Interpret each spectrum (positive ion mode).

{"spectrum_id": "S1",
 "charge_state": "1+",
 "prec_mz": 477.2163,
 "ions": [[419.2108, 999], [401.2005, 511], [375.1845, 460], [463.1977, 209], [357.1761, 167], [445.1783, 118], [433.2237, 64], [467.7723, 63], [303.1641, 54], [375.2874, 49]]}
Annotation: Tentative formulas, best first: C17H34N4NaO10+ 0.19. Retention time: 12.6 min. CE 32.

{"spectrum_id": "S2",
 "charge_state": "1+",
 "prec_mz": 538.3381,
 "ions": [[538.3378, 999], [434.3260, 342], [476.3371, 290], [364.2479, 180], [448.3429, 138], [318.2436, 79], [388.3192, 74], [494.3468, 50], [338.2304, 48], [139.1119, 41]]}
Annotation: Tentative formulas, best first: C29H48NO8+ 0.90. Assuming C29H48NO8+: main product ions: 494.3468 C28H48NO6+, 476.3371 C28H46NO5+, 448.3429 C27H46NO4+, 434.3260 C26H44NO4+, 364.2479 C21H34NO4+, 318.2436 C20H32NO2+, 139.1119 C9H15O+. Retention time: 11.9 min. CE 32.

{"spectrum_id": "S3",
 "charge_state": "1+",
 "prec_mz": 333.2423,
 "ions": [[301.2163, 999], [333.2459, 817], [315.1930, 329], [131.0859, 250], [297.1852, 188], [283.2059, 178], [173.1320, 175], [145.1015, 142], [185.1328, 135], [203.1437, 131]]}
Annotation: Precursor loses CH4O to 301.2163. Small ions: 173.1320 C13H17+, 145.1015 C11H13+, 131.0859 C10H11+. Retention time: 12.4 min. CE 32.

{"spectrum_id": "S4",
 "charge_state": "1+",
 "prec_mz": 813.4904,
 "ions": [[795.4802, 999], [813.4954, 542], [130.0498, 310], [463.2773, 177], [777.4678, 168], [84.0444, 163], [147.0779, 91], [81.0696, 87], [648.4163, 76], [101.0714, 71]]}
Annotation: Precursor loses H2O to 795.4802, 2 H2O to 777.4678. Small ions: 130.0498 C5H8NO3+, 101.0714 C4H9N2O+, 84.0444 C4H6NO+, 81.0696 C6H9+. Retention time: 12.3 min. CE 32.

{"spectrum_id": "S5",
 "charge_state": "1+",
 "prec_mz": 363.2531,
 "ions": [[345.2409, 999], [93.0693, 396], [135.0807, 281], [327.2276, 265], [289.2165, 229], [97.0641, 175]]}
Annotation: Ion formula C22H35O4+; adduct and structure open. Retention time: 12.6 min. CE 32.

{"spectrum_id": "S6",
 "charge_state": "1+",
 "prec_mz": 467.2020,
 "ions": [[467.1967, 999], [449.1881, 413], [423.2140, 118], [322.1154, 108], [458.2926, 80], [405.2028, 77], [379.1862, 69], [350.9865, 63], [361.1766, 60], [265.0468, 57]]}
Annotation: Unassigned. Retention time: 12.4 min. CE 32.

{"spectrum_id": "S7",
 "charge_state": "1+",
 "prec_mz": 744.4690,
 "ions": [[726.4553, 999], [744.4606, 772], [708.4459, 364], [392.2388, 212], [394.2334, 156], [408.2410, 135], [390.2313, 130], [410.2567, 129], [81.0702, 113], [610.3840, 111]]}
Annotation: Small ions: 81.0702 C6H9+. Retention time: 12.0 min. CE 32.

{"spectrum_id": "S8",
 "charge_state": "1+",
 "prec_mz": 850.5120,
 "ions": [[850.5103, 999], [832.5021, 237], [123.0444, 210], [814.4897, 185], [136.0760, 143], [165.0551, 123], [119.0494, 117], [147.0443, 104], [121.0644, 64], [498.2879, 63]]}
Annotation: Precursor loses H2O to 832.5021, 2 H2O to 814.4897. Small ions: 136.0760 C8H10NO+, 123.0444 C7H7O2+. Retention time: 11.7 min. CE 32.

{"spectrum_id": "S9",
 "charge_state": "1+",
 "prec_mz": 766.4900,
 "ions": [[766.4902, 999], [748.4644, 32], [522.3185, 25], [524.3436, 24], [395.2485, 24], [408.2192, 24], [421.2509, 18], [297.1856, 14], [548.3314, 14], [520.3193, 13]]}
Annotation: Ion formula probably C45H68NO9+. Another ion of the same compound would help confirm this. Retention time: 12.5 min. CE 32.

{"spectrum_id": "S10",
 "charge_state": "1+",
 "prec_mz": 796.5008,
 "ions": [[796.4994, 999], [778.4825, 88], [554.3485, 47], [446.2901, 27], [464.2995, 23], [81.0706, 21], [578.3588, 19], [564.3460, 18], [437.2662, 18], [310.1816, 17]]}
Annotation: Unknown. Retention time: 12.7 min. CE 32.

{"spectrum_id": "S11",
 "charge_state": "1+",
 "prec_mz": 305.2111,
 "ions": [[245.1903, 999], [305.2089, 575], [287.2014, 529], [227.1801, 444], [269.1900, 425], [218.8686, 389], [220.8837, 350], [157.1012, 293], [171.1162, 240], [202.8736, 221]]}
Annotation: Tentative formulas, best first: C19H29O3+ 0.90. Assuming C19H29O3+: main product ions: 287.2014 C19H27O2+, 269.1900 C19H25O+, 245.1903 C17H25O+, 227.1801 C17H23+, 171.1162 C13H15+, 157.1012 C12H13+. Precursor loses H2O to 287.2014, 2 H2O to 269.1900, C2H4O2 to 245.1903. Retention time: 12.3 min. CE 32.

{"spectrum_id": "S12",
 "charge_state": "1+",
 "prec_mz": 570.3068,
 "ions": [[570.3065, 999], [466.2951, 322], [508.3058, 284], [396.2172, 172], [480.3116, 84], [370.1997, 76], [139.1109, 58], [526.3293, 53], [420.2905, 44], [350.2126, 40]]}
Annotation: Unassigned. Retention time: 12.3 min. CE 32.

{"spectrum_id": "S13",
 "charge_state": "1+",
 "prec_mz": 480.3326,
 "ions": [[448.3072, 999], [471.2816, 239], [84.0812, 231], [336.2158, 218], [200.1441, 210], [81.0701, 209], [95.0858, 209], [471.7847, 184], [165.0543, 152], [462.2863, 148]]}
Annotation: Ion formula probably C27H46NO6+. The spectrum may be mixed. Retention time: 12.1 min. CE 32.
Assigned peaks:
- m/z 81.0701 C6H9+
- m/z 84.0812 C5H10N+
- m/z 95.0858 C7H11+
- m/z 165.0543 C9H9O3+
- m/z 200.1441 C14H18N+
- m/z 448.3072 C26H42NO5+ (loss of CH4O)

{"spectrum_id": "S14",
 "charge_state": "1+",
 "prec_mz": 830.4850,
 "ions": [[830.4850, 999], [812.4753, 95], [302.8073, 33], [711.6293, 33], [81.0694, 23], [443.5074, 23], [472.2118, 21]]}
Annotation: Precursor loses H2O to 812.4753. Small ions: 81.0694 C6H9+. Retention time: 11.8 min. CE 32.

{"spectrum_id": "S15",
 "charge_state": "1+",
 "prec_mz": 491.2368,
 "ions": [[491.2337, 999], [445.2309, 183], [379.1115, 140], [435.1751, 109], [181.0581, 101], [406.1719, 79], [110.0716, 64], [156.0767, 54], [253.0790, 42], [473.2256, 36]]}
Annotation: Tentative formulas, best first: C21H31N8O6+ 0.15. Precursor loses H2O to 473.2256, CH2O2 to 445.2309, C4H8 to 435.1751. Small ions: 156.0767 C6H10N3O2+, 110.0716 C5H8N3+. Retention time: 12.1 min. CE 32.

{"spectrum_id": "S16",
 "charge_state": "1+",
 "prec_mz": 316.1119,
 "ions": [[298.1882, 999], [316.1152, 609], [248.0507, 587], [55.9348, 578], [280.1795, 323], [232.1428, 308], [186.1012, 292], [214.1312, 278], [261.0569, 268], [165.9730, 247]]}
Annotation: Precursor loses C5H8 to 248.0507. Retention time: 11.8 min. CE 32.

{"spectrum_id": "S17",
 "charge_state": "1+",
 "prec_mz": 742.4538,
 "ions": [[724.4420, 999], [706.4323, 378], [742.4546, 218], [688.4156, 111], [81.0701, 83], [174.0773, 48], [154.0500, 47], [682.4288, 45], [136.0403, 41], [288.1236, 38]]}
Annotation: Precursor loses H2O to 724.4420, 2 H2O to 706.4323. Small ions: 81.0701 C6H9+. Retention time: 12.3 min. CE 32.

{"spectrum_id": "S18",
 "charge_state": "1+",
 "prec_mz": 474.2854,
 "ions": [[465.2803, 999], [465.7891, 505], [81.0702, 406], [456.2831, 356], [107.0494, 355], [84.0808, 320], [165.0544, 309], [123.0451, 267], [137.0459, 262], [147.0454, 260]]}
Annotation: Small ions: 137.0459 C5H5N4O+, 107.0494 C7H7O+, 84.0808 C5H10N+, 81.0702 C6H9+. Retention time: 11.8 min. CE 32.

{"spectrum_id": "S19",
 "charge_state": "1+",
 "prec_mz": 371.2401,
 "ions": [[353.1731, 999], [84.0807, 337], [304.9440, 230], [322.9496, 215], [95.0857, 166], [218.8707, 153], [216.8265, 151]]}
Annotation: Small ions: 95.0857 C7H11+, 84.0807 C5H10N+. The spectrum may be mixed. Retention time: 11.6 min. CE 32.

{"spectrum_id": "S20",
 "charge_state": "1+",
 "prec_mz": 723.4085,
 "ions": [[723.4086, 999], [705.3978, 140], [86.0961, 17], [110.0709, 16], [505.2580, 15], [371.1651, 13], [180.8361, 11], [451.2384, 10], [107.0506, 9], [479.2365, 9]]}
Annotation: Precursor loses H2O to 705.3978. Small ions: 110.0709 C5H8N3+, 86.0961 C5H12N+. Retention time: 12.0 min. CE 32.

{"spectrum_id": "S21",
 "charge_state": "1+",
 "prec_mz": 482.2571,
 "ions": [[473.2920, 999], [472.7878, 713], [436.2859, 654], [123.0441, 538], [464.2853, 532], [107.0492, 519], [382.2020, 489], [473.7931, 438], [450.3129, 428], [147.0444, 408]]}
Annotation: Likely formula C25H39NO6S ([M+H]+, ion C25H40NO6S+). A better scan would help confirm this. The spectrum may be mixed. Retention time: 12.1 min. CE 32.
Assigned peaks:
- m/z 107.0492 C7H7O+
- m/z 123.0441 C7H7O2+
- m/z 147.0444 C9H7O2+
- m/z 382.2020 C23H28NO4+ (loss of C2H12O2S)

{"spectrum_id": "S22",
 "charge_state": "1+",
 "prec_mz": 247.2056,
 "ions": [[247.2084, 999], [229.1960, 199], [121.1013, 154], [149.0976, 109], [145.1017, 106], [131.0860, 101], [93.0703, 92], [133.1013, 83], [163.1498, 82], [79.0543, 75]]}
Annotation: Precursor loses H2O to 229.1960. Small ions: 145.1017 C11H13+, 133.1013 C10H13+, 131.0860 C10H11+, 121.1013 C9H13+, 93.0703 C7H9+, 79.0543 C6H7+. Retention time: 12.2 min. CE 32.

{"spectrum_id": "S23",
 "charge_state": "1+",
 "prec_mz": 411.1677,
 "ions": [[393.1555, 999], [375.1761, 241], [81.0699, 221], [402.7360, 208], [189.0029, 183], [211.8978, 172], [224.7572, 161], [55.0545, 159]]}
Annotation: Small ions: 81.0699 C6H9+, 55.0545 C4H7+. Retention time: 12.2 min. CE 32.

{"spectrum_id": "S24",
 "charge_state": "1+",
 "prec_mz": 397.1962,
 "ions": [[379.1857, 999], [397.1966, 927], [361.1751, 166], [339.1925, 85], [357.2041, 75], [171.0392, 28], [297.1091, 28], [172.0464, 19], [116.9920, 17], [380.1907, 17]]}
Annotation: Precursor loses H2O to 379.1857, 2 H2O to 361.1751. Retention time: 12.2 min. CE 32.

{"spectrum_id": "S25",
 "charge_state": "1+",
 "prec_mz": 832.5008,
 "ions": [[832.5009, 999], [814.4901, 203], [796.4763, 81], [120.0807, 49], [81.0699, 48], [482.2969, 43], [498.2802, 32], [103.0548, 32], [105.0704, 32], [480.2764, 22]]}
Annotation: Precursor loses H2O to 814.4901. Small ions: 120.0807 C8H10N+, 105.0704 C8H9+, 103.0548 C8H7+, 81.0699 C6H9+. Retention time: 12.6 min. CE 32.

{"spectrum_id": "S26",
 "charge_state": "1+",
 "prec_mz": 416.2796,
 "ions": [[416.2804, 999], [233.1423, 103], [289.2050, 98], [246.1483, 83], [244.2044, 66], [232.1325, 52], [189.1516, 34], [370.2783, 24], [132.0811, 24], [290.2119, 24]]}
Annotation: Ion formula C25H38NO4+; adduct and structure open. Retention time: 12.5 min. CE 32.
Assigned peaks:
- m/z 132.0811 C9H10N+
- m/z 189.1516 C13H19N+•
- m/z 232.1325 C14H18NO2+ (loss of C11H20O2)
- m/z 246.1483 C15H20NO2+ (loss of C10H18O2)
- m/z 290.2119 C18H28NO2+ (loss of C7H10O2)
- m/z 416.2804 precursor

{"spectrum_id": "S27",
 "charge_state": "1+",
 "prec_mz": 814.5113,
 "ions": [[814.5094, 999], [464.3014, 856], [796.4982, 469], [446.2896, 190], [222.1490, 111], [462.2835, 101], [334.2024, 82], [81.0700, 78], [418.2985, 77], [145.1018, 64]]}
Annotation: Small ions: 145.1018 C11H13+, 81.0700 C6H9+. Retention time: 12.0 min. CE 32.

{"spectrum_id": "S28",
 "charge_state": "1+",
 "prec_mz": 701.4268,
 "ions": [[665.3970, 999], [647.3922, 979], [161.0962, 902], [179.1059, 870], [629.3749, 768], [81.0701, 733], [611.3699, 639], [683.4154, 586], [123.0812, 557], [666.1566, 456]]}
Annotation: Ion formula probably C40H61O10+. Retention time: 12.1 min. CE 32.

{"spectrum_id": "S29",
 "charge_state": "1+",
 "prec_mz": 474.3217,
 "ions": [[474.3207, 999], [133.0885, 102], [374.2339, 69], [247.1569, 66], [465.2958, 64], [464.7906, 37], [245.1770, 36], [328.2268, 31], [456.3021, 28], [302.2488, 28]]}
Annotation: Ion formula probably C28H44NO5+. Retention time: 12.4 min. CE 32.
Assigned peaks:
- m/z 245.1770 C16H23NO+•
- m/z 247.1569 C15H21NO2+•
- m/z 302.2488 C20H32NO+ (loss of C8H12O4)
- m/z 328.2268 C21H30NO2+ (loss of C7H14O3)
- m/z 374.2339 C22H32NO4+ (loss of C6H12O)
- m/z 474.3207 precursor

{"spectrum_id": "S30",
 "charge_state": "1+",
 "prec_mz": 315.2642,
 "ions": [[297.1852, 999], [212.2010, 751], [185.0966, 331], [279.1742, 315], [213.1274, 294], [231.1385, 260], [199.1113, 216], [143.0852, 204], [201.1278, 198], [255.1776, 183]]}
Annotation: Ion formula C17H35N2O3+; adduct and structure open. A better scan would help confirm this. The spectrum may be mixed. Retention time: 12.0 min. CE 32.

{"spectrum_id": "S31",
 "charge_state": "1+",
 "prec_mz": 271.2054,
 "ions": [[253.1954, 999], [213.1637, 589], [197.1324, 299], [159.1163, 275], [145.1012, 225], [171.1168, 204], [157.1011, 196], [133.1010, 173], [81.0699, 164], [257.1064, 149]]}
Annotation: Tentative formulas, best first: C19H27O+ 0.97. Assuming C19H27O+: fragments: 253.1954 C19H25+, 213.1637 C16H21+, 197.1324 C15H17+, 171.1168 C13H15+, 159.1163 C12H15+, 157.1011 C12H13+, 145.1012 C11H13+, 133.1010 C10H13+, 81.0699 C6H9+. Precursor loses H2O to 253.1954. Retention time: 11.6 min. CE 32.

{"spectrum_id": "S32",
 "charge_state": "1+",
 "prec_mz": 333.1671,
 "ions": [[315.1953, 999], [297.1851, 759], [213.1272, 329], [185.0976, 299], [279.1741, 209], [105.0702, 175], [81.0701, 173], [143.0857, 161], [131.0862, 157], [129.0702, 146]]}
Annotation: Small ions: 143.0857 C11H11+, 131.0862 C10H11+, 129.0702 C10H9+, 105.0702 C8H9+, 81.0701 C6H9+. The spectrum may be mixed. Retention time: 12.0 min. CE 32.

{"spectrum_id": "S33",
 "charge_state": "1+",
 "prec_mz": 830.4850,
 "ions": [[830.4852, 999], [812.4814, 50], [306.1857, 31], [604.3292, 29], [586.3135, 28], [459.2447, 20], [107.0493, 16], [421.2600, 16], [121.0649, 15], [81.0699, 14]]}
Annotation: Small ions: 121.0649 C8H9O+, 107.0493 C7H7O+, 81.0699 C6H9+. Retention time: 12.3 min. CE 32.

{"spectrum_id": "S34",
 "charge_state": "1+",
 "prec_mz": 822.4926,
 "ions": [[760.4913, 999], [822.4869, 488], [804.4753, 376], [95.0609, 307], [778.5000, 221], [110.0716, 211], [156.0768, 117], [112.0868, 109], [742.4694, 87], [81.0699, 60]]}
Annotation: Small ions: 156.0768 C6H10N3O2+, 112.0868 C5H10N3+, 110.0716 C5H8N3+, 95.0609 C5H7N2+, 81.0699 C6H9+. Retention time: 11.8 min. CE 32.

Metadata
Sample origin: Homo sapiens
MS platform: Thermo Q Exactive HF-X Orbitrap
Run details: birth outcome: Not-live birth; clinical group: low semen quality; material: seminal plasma; seminal quality: LSQ; chromatography: Reversed phase; Acquity UPLC HSS T3 C18 (100 x 2.1mm, 1.8um)
Project: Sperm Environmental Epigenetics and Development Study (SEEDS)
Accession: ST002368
